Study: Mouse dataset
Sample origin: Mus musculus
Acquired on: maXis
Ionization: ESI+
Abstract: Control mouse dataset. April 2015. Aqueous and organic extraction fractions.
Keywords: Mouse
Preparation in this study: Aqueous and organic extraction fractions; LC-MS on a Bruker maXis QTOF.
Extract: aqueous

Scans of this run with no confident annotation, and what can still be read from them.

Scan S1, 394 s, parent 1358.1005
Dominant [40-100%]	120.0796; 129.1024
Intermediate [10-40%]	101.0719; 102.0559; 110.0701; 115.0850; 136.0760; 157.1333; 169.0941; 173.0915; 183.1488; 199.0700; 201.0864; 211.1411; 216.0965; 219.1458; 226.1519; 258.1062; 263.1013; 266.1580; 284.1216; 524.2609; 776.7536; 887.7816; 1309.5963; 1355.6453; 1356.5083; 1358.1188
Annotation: Fragments with one fitting formula: 157.1333 C8H17N2O+, 136.0760 C8H10NO+, 120.0796 C8H10N+, 110.0701 C5H8N3+. Often a marker: 136.0760 (tyrosine immonium), 120.0796 (phenylalanine immonium), 110.0701 (histidine immonium); isomers are possible.

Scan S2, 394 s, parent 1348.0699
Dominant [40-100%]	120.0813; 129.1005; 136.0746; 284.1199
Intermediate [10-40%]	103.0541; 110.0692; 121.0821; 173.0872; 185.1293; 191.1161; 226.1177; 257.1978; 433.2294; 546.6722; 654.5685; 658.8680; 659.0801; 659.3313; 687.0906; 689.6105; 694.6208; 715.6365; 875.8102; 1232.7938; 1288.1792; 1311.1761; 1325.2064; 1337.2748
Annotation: Fragments with one fitting formula: 120.0813 C8H10N+, 103.0541 C8H7+. Often a marker: 120.0813 (phenylalanine immonium); isomers are possible.

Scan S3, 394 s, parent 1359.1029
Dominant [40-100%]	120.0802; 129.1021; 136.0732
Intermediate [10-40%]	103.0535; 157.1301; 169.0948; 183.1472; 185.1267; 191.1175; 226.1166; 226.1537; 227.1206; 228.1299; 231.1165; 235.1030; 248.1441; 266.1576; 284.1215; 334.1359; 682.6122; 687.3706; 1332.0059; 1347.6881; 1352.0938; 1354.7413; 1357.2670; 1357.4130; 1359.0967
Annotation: Fragments with one fitting formula: 120.0802 C8H10N+, 103.0535 C8H7+. Often a marker: 120.0802 (phenylalanine immonium); isomers are possible.

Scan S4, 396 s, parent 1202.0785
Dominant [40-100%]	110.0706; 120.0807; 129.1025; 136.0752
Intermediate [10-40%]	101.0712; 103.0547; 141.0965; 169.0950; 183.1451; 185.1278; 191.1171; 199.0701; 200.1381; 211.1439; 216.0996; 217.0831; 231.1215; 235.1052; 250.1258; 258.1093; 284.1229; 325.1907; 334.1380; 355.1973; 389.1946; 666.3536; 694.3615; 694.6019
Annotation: Fragments with one fitting formula: 120.0807 C8H10N+, 110.0706 C5H8N3+, 103.0547 C8H7+, 101.0712 C4H9N2O+. Often a marker: 120.0807 (phenylalanine immonium), 110.0706 (histidine immonium); isomers are possible.

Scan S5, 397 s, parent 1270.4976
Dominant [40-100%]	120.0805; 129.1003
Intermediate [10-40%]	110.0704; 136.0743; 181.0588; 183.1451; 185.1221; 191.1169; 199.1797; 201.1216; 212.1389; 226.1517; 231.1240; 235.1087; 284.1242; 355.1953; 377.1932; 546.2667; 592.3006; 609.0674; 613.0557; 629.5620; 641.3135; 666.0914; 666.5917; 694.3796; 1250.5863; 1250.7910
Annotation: Fragments with one fitting formula: 120.0805 C8H10N+, 110.0704 C5H8N3+. Often a marker: 120.0805 (phenylalanine immonium), 110.0704 (histidine immonium); isomers are possible.

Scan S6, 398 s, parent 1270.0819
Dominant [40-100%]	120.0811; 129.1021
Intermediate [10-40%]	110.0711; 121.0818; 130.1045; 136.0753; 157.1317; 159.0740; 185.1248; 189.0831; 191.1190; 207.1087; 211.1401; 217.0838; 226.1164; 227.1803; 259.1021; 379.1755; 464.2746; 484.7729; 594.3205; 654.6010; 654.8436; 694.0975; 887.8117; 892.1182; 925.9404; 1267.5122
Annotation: Fragments with one fitting formula: 120.0811 C8H10N+. Often a marker: 120.0811 (phenylalanine immonium); isomers are possible.

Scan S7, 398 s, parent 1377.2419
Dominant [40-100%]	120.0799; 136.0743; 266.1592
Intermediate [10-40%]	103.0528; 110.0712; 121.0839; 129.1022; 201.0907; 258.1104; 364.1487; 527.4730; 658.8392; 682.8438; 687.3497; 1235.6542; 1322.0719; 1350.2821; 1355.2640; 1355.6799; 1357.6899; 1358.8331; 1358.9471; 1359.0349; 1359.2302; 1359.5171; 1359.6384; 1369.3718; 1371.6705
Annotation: Neutral losses: H2O to 1359.2302. Fragments with one fitting formula: 120.0799 C8H10N+. Often a marker: 120.0799 (phenylalanine immonium); isomers are possible.

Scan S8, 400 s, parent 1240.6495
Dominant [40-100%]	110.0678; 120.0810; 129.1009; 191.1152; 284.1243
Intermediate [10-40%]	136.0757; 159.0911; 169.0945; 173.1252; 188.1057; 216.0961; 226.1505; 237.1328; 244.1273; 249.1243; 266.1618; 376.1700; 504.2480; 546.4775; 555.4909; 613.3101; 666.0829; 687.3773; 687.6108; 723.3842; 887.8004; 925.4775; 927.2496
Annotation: Fragments with one fitting formula: 159.0911 C10H11N2+, 136.0757 C8H10NO+, 120.0810 C8H10N+. Often a marker: 159.0911 (tryptophan immonium), 136.0757 (tyrosine immonium), 120.0810 (phenylalanine immonium); isomers are possible.
